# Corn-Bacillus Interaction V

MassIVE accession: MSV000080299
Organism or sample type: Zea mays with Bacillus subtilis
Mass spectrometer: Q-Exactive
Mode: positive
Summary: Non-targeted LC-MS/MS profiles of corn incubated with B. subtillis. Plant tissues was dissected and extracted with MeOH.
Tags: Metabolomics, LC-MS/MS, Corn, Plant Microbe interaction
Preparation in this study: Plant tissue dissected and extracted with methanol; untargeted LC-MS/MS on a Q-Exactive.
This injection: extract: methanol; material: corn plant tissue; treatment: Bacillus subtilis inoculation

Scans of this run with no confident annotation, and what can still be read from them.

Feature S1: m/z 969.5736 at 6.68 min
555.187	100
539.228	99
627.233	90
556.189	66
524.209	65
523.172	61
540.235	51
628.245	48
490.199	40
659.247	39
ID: Ion formula probably C57H78N4NaO8+. Another ion of the same compound would help confirm this.
Peak assignments: m/z 659.247 C36H36N4NaO7+ | m/z 628.245 C36H35N3NaO6+ | m/z 627.233 C38H36NaO7+

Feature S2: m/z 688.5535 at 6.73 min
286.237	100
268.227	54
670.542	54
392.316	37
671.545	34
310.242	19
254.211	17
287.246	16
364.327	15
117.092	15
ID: Precursor loses H2O to 670.542. Ranked ion formulas (unconfirmed): C42H74NO6+ (84% of fragment height). If right, neutral C42H73NO6, [M+H]+. If C42H74NO6+: fragment formulas: 670.542 C42H72NO5+, 392.316 C24H42NO3+, 286.237 C16H32NO3+, 268.227 C16H30NO2+, 254.211 C15H28NO2+.

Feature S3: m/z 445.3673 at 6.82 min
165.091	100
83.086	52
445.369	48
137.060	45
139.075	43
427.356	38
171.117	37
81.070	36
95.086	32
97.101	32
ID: Ion formula C29H49O3+; adduct and structure open. A better scan would help confirm this.
Peak assignments: m/z 445.369 C29H49O3+ precursor | m/z 427.356 C29H47O2+ (loss of H2O) | m/z 171.117 C13H15+ | m/z 165.091 C10H13O2+ | m/z 139.075 C8H11O2+ | m/z 137.060 C8H9O2+ | m/z 97.101 C7H13+ | m/z 95.086 C7H11+ | m/z 83.086 C6H11+ | m/z 81.070 C6H9+
